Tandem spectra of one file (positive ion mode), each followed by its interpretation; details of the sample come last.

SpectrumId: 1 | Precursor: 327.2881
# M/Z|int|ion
97.098|0.071|
123.118|0.071|
163.150|0.111|
177.162|0.121|C13H21+ (loss of C7H18O3)
179.177|0.136|C13H23+ (loss of C7H16O3)
233.221|0.081|
245.223|0.095|
247.244|0.182|
248.240|0.080|
263.239|0.078|
265.252|0.700|C18H33O+ (loss of C2H6O2)
266.258|0.160|
281.246|0.113|C18H33O2+ (loss of C2H6O)
299.257|1.000|C18H35O3+ (loss of C2H4)
300.258|0.215|
309.283|0.080|
325.272|0.105|
327.287|0.549|precursor
-> Best ion formula, uncertain: C20H39O3+. Eluted at 471 s.

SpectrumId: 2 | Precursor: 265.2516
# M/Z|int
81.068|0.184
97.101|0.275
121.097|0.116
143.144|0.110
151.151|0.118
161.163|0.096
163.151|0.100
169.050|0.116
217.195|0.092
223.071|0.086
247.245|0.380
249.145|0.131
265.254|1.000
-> By mass alone: 143.144 C9H19O+, 97.101 C7H13+. Formula: undetermined. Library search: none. Eluted at 472 s.

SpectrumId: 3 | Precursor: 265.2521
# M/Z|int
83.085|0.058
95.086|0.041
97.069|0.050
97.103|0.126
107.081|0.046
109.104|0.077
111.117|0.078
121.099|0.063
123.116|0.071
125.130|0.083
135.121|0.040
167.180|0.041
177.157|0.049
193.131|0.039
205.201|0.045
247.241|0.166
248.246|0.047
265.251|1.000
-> Composition C18H33O+; not identified further. A better scan would help confirm this. Eluted at 470 s.

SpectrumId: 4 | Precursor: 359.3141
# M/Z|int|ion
85.098|0.138|
95.084|0.298|C7H11+
111.115|0.268|
123.084|0.117|
124.122|0.140|
151.095|0.406|C6H15O4+
163.072|0.198|
177.162|0.140|C13H21+ (loss of C8H22O4)
181.196|0.079|C13H25+ (loss of C8H18O4)
239.262|0.091|
258.136|0.089|
258.232|0.094|
267.266|1.000|C18H35O+ (loss of C3H8O3)
317.241|0.087|
341.300|0.766|
342.312|0.177|
344.256|0.123|
357.271|0.109|
-> A weak lead: MG 18:0, C21H42O4, [M+H]+. Eluted at 468 s.

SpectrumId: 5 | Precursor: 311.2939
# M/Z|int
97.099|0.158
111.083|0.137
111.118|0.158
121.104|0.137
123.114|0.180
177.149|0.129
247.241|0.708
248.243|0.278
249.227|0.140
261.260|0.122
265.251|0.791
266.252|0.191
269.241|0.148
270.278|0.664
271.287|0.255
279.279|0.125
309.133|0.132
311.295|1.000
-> Ion C20H39O2+, likely [M+H]+ of C20H38O2; structure open. Some main peaks are unassigned, so the spectrum may be mixed. Eluted at 461 s.

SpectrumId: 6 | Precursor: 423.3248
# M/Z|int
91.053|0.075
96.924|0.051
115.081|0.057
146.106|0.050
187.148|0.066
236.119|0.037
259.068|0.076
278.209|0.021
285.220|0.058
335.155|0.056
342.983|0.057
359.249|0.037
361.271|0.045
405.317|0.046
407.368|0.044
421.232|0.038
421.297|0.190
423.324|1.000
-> Best ion formula, uncertain: C27H44NaO2+. This ion alone may not settle the call. Eluted at 475 s.

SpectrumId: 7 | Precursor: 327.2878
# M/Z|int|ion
109.098|0.203|
111.118|0.149|
115.075|0.131|C6H11O2+
137.102|0.094|
165.127|0.206|C11H17O+ (loss of C9H22O2)
183.136|0.124|C11H19O2+ (loss of C9H20O)
190.166|0.100|
237.225|0.126|
247.239|0.390|
261.261|0.100|
265.251|0.298|C18H33O+ (loss of C2H6O2)
281.247|0.171|C18H33O2+ (loss of C2H6O)
282.254|0.252|
283.258|0.098|
299.256|1.000|C18H35O3+ (loss of C2H4)
300.258|0.207|
309.278|0.143|C20H37O2+ (loss of H2O)
327.289|0.375|precursor
-> Best ion formula, uncertain: C20H39O3+. Eluted at 473 s.

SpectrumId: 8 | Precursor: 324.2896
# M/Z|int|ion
97.101|0.075|C7H13+
111.081|0.086|C7H11O+
125.096|0.093|C8H13O+ (loss of C12H25NO)
139.111|0.078|C9H15O+ (loss of C11H23NO)
143.108|0.087|
149.132|0.100|C11H17+ (loss of C9H21NO2)
153.127|0.075|C10H17O+ (loss of C10H21NO)
163.144|0.108|
167.140|0.117|
171.139|0.086|
185.150|0.097|
191.180|0.106|C14H23+ (loss of C6H15NO2)
199.170|0.111|C12H23O2+ (loss of C8H15N)
247.242|0.374|C18H31+ (loss of C2H7NO2)
265.251|1.000|C18H33O+ (loss of C2H5NO)
266.256|0.169|
283.261|0.767|C18H35O2+ (loss of C2H3N)
284.266|0.190|
-> Best ion formula, uncertain: C20H38NO2+. Eluted at 468 s.

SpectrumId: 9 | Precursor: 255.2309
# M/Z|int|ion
95.085|0.047|C7H11+ (loss of C9H20O2)
97.101|0.046|C7H13+ (loss of C9H18O2)
99.082|0.032|
109.102|0.096|C8H13+ (loss of C8H18O2)
121.102|0.135|C9H13+ (loss of C7H18O2)
122.102|0.035|
123.118|0.076|
129.088|0.030|
135.116|0.054|C10H15+ (loss of C6H16O2)
163.149|0.054|
191.180|0.081|C14H23+ (loss of C2H8O2)
199.166|0.043|
205.193|0.398|C15H25+ (loss of CH6O2)
206.197|0.035|
209.191|0.097|C14H25O+ (loss of C2H6O)
223.205|0.488|C15H27O+ (loss of CH4O)
224.208|0.098|
255.231|1.000|precursor
-> A weak lead: FA 15:1 methyl ester, C16H30O2, [M+H]+. Eluted at 475 s.

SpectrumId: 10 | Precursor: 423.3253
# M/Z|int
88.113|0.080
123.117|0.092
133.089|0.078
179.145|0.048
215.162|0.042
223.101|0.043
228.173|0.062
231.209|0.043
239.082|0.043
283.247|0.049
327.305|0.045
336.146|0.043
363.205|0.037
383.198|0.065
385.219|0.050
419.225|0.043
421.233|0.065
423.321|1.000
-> Best ion formula, uncertain: C27H44NaO2+. This ion alone may not settle the call. Eluted at 476 s.

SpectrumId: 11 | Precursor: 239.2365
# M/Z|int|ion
81.070|0.095|C6H9+ (loss of C10H22O)
81.081|0.135|
82.074|0.164|
83.101|0.129|
85.067|0.112|
85.101|0.433|C6H13+ (loss of C10H18O)
95.086|0.775|C7H11+ (loss of C9H20O)
99.116|0.336|C7H15+ (loss of C9H16O)
109.100|1.000|C8H13+ (loss of C8H18O)
113.130|0.158|
121.103|0.133|
123.117|0.432|C9H15+ (loss of C7H16O)
125.132|0.148|C9H17+ (loss of C7H14O)
127.146|0.114|
151.148|0.253|C11H19+ (loss of C5H12O)
177.110|0.087|
179.182|0.133|
239.237|0.501|precursor
-> Ion C16H31O+, likely [M+H]+ of C16H30O; structure open. A better scan would help confirm this. Eluted at 461 s.

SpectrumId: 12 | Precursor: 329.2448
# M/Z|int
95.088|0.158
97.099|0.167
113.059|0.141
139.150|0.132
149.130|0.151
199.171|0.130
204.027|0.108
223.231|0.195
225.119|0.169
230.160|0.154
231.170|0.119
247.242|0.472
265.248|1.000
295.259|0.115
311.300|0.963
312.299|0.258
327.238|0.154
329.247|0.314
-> Composition C20H34NaO2+; not identified further. This ion alone may not settle the call. Eluted at 462 s.

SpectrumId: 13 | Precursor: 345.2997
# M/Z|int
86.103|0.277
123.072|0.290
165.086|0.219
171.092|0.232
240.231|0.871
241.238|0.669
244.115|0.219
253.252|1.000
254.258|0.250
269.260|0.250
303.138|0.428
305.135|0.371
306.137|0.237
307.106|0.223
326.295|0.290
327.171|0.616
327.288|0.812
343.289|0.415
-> A weak lead: MG 17:0, C20H40O4, [M+H]+. Some main peaks are unassigned, so the spectrum may be mixed. Eluted at 455 s.

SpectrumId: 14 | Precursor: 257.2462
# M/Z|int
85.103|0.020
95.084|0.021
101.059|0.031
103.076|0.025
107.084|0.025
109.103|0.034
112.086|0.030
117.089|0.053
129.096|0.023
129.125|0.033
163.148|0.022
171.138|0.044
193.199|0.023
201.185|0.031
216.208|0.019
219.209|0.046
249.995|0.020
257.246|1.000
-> Best ion formula, uncertain: C16H33O2+. Eluted at 456 s.

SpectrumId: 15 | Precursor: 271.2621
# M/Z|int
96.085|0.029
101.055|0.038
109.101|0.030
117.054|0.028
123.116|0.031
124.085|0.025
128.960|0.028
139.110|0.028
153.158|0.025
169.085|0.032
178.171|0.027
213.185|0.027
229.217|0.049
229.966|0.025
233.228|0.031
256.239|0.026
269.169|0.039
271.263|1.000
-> Ion C17H35O2+, likely [M+H]+ of C17H34O2; structure open. Eluted at 474 s.

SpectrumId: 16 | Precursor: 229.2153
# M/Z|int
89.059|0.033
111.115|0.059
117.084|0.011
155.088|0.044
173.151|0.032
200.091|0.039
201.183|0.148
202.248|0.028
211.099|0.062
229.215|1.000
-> Ion C14H29O2+, likely [M+H]+ of C14H28O2; structure open. Eluted at 460 s.

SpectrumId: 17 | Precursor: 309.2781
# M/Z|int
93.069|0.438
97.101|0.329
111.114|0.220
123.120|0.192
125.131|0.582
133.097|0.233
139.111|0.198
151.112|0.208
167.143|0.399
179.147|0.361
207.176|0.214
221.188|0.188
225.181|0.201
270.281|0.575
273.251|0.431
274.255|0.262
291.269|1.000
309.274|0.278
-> Ion C20H37O2+, likely [M+H]+ of C20H36O2; structure open. Eluted at 476 s.

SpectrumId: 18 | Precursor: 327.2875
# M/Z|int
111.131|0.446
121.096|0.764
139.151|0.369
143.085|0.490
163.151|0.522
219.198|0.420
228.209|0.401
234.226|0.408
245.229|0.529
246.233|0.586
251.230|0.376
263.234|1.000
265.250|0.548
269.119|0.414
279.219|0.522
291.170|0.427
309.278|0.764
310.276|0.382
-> Best ion formula, uncertain: C20H39O3+. Some main peaks are unassigned, so the spectrum may be mixed. Eluted at 458 s.

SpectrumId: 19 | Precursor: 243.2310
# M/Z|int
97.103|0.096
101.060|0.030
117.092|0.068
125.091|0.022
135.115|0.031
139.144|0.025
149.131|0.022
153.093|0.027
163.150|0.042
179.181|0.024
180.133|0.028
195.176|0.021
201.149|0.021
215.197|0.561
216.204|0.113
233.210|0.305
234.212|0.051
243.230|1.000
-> Composition C15H31O2+; not identified further. A better scan would help confirm this. Eluted at 475 s.

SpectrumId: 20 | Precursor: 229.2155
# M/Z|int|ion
87.045|0.052|
89.060|0.055|
104.074|0.081|
108.102|0.055|
117.095|0.048|
159.141|0.145|
163.145|0.068|
183.176|0.047|
201.183|1.000|C12H25O2+ (loss of C2H4)
201.252|0.032|
202.185|0.208|
219.195|0.392|
220.190|0.037|
229.215|0.937|precursor
-> [M+H]+ of C14H28O2; a weak lead is Ethyl dodecanoate, CCCCCCCCCCCC(=O)OCC or something close to it. Likely class: Fatty Acyls. A better scan would help confirm this. Eluted at 462 s.
Possible structures for C14H28O2 [M+H]+ (probability): Ethyl dodecanoate, CCCCCCCCCCCC(=O)OCC, p=0.63 | something else, p=0.37

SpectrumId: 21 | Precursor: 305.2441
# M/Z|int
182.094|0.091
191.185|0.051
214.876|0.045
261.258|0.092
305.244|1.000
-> Best ion formula, uncertain: C20H33O2+. A better scan would help confirm this. Eluted at 470 s.

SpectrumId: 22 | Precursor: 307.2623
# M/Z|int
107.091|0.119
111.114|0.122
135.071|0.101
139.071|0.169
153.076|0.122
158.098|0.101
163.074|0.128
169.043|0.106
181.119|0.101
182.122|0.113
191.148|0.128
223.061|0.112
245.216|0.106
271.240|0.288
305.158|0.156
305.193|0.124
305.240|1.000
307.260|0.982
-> Ion C20H35O2+, likely [M+H]+ of C20H34O2; structure open. Some main peaks are unassigned, so the spectrum may be mixed. Eluted at 466 s.

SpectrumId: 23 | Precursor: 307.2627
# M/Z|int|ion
93.069|0.078|C7H9+
95.086|0.149|C7H11+
107.086|0.067|C8H11+
109.103|0.044|
111.118|0.063|C8H15+ (loss of C12H20O2)
123.120|0.050|
133.099|0.060|
150.106|0.040|
161.134|0.047|
163.111|0.053|C11H15O+ (loss of C9H20O)
167.106|0.086|C10H15O2+ (loss of C10H20)
181.122|0.062|C11H17O2+ (loss of C9H18)
195.138|0.041|C12H19O2+ (loss of C8H16)
209.152|0.059|C13H21O2+ (loss of C7H14)
271.240|0.058|C20H31+ (loss of 2 H2O)
272.251|0.065|
289.249|0.187|C20H33O+ (loss of H2O)
307.263|1.000|precursor
-> A weak lead: FA 20:3, C20H34O2, [M+H]+. Eluted at 461 s.

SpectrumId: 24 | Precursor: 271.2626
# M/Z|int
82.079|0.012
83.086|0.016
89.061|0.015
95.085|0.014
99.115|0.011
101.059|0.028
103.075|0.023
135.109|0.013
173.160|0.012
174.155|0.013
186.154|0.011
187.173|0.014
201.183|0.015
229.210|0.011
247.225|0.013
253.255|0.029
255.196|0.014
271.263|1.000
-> Best ion formula, uncertain: C17H35O2+. Eluted at 471 s.

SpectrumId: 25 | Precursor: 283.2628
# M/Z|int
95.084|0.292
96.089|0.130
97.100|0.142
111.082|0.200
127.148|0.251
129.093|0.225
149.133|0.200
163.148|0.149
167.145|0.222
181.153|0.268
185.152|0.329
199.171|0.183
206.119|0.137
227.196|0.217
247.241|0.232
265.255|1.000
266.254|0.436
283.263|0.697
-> Composition C18H35O2+; not identified further. Eluted at 464 s.

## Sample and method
Sample origin: Homo sapiens
MS platform: maXis
Preparation in this study: Skin swabs from face locations; LC-MS/MS on a maXis QTOF instrument.
Material: facial skin swab
Time: day 14, 88 hours after use
Treatment: Colgate facial cleanser
Dataset: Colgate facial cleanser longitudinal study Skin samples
